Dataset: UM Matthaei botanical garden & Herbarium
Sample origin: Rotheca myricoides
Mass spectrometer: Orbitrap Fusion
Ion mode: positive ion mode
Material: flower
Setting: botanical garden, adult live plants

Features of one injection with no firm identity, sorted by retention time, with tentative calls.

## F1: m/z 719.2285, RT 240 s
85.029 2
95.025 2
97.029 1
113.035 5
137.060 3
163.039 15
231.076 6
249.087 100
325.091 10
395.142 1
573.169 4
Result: Formula candidates: C33H39N2O16+ 0.60. If C33H39N2O16+: fragments: 325.091 C15H17O8+, 249.087 C12H13N2O4+, 231.076 C12H11N2O3+, 163.039 C9H7O3+, 113.035 C4H5N2O2+. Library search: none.

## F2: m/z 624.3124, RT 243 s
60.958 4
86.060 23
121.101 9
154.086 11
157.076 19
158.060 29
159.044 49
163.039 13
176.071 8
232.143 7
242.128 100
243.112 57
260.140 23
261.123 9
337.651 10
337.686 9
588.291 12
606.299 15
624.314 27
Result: Precursor loses 2 H2O to 588.291. Formula candidates: C30H46N3O11+ 0.50. The first would be C30H45N3O11 as [M+H]+. If C30H46N3O11+: main product ions: 588.291 C30H42N3O9+, 261.123 C14H17N2O3+, 260.140 C14H18N3O2+, 243.112 C14H15N2O2+, 242.128 C14H16N3O+, 176.071 C10H10NO2+, 163.039 C9H7O3+, 159.044 C10H7O2+, 158.060 C10H8NO+, 157.076 C10H9N2+, 154.086 C8H12NO2+, 121.101 C9H13+, 86.060 C4H8NO+. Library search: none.

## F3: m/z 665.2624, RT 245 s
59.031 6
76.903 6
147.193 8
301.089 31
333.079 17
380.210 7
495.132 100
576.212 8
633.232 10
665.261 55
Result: Ion C27H46NaO17+, likely [M+Na]+ of C27H46O17; structure open. This scan alone may not settle the call. Estimated probability 0.86.
Assigned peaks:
  301.089 C11H18NaO8+
  333.079 C11H18NaO10+
  495.132 C17H28NaO15+
  665.261 precursor

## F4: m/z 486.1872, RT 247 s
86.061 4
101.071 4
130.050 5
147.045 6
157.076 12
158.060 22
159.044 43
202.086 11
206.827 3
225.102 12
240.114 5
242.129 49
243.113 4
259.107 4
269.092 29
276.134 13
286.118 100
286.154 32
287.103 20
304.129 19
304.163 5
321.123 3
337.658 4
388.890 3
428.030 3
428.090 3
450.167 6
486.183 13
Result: Low-mass fragments fit 157.076 C10H9N2+. Formula candidates: C24H28N3O8+ 0.45. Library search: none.

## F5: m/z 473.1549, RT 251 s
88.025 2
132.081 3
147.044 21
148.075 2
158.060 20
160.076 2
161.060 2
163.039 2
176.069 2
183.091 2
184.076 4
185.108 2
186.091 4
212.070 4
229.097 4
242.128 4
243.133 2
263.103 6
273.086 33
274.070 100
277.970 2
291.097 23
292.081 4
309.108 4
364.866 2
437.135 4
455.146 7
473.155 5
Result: Formula candidates: C23H25N2O9+ 0.84. The first would be C23H24N2O9 as [M+H]+. If C23H25N2O9+: peaks explained: 455.146 C23H23N2O8+, 437.135 C23H21N2O7+, 309.108 C14H17N2O6+, 292.081 C14H14NO6+, 291.097 C14H15N2O5+, 274.070 C14H12NO5+, 273.086 C14H13N2O4+, 263.103 C13H15N2O4+, 212.070 C13H10NO2+, 184.076 C12H10NO+, 158.060 C10H8NO+, 147.044 C9H7O2+. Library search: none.

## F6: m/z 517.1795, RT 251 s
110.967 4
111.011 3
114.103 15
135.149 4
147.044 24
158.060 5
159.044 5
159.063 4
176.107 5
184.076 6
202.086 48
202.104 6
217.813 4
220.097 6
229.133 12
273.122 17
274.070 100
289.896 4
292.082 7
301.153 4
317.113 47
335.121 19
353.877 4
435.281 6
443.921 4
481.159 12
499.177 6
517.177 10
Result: Precursor loses 2 H2O to 481.159. Low-mass fragments fit 114.103 C5H12N3+. No formula scored well. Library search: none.

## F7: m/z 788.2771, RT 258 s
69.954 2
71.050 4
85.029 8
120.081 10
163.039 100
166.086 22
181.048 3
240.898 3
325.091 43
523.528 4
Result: Low-mass fragments fit 120.081 C8H10N+, 85.029 C4H5O2+. No formula scored well. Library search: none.

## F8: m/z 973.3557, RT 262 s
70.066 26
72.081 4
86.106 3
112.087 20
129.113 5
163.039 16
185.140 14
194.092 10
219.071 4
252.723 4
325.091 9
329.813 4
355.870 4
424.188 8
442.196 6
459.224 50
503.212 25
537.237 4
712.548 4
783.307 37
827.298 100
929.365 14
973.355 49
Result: Tentative composition C48H58N2NaO18+. This ion alone may not settle the call. Estimated probability 0.58.
Assigned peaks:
  70.066 C4H8N+
  72.081 C4H10N+
  163.039 C9H7O3+
  325.091 C15H17O8+
  424.188 C26H27NNaO3+
  827.298 C42H48N2NaO14+
  929.365 C47H58N2NaO16+ (loss of CO2)
  973.355 precursor

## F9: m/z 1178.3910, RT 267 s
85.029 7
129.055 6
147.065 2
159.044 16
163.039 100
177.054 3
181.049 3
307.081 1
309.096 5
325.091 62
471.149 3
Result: Ion C54H68NO28+, likely [2M+NH4]+ of C27H32O14; structure open. This ion alone may not settle the call. Estimated probability 0.71.
Assigned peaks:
  85.029 C4H5O2+
  129.055 C6H9O3+
  159.044 C10H7O2+
  163.039 C9H7O3+
  309.096 C15H17O7+
  325.091 C15H17O8+

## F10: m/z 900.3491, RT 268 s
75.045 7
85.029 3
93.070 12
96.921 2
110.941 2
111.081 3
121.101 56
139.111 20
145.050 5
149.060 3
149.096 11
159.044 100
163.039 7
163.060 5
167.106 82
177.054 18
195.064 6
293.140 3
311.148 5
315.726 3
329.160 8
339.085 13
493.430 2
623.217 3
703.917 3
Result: Low-mass fragments fit 149.096 C10H13O+, 121.101 C9H13+, 75.045 C3H7O2+. No formula scored well. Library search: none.

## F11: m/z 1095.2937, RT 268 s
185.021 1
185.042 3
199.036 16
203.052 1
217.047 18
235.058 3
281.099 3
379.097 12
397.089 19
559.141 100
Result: Tentative composition C50H56NaO26+. Much of the strong signal is not assigned to this ion.

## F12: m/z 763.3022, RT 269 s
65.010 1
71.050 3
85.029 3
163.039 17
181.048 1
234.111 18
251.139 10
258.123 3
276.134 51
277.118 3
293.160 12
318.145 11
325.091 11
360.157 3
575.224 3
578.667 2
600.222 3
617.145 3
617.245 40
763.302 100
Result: Precursor loses C6H10O4 to 617.245. Low-mass fragments fit 85.029 C4H5O2+. No formula scored well. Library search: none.

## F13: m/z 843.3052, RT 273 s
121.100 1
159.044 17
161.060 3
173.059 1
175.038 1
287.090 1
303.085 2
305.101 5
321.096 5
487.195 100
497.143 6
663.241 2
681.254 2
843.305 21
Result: Ion C41H48N4NaO14+, likely [M+Na]+ of C41H48N4O14; structure open. This ion alone may not settle the call. Estimated probability 0.76.
Assigned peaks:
  159.044 C10H7O2+
  843.305 precursor

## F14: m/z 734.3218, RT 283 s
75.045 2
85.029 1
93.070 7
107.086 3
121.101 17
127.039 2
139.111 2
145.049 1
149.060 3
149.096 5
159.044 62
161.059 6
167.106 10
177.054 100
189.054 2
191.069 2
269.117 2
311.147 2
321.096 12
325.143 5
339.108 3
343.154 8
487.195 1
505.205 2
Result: Low-mass fragments fit 149.096 C10H13O+, 121.101 C9H13+, 93.070 C7H9+. No formula scored well. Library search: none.

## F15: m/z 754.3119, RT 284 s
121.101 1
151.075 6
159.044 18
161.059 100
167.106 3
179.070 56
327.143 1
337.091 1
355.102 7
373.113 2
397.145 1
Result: Formula candidates: C32H52NO19+ 0.90. The first would be C32H48O19 as [M+NH4]+. If C32H52NO19+: main product ions: 355.102 C16H19O9+, 179.070 C10H11O3+, 161.059 C10H9O2+, 159.044 C10H7O2+, 151.075 C9H11O2+. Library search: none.
